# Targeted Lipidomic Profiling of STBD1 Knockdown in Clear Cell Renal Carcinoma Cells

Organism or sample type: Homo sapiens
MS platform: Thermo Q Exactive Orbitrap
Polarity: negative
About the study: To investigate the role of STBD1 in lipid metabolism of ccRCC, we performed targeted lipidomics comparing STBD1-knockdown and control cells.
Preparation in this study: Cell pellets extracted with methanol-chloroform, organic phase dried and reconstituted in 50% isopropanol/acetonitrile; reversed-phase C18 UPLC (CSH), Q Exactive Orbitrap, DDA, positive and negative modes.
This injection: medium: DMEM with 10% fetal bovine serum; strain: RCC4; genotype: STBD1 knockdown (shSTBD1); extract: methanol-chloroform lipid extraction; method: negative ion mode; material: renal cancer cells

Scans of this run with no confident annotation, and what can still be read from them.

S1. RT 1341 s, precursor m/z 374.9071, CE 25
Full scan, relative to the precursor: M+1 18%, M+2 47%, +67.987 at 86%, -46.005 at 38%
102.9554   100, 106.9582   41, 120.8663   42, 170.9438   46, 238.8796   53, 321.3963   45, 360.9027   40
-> Reads as inorganic or metal-containing ion.

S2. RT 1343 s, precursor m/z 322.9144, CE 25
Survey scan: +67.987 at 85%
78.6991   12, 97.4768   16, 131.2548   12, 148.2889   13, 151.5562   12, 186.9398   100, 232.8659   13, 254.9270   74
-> Likely salt cluster ion: C2H6O7F3Na2K2-. A better scan would help confirm this.

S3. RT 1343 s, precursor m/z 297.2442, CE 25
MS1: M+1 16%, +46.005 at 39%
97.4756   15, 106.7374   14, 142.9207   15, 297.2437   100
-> Ion formula probably C18H33O3-. A better scan would help confirm this.

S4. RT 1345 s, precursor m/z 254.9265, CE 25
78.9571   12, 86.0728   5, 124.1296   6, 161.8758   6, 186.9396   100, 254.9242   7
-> Reads as inorganic or metal-containing ion. The spectrum may be mixed.

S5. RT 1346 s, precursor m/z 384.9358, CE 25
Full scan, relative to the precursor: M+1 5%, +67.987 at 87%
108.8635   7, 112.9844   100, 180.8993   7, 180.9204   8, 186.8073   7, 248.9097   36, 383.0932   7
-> Likely salt cluster ion: C6O6F9Na2-.

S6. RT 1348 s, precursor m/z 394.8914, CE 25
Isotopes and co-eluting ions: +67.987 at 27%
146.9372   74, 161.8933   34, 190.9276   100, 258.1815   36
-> Reads as inorganic or metal-containing ion.

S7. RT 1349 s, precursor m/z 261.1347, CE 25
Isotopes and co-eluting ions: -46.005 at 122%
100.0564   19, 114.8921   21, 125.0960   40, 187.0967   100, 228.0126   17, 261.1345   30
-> Ion formula probably C12H21O6-.
Assigned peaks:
  187.0967: C9H15O4- (loss of C3H6O2)
  261.1345: C12H21O6- (precursor)

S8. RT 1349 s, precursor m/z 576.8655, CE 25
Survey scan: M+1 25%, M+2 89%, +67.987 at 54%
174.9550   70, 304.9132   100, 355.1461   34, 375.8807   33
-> Reads as inorganic or metal-containing ion.
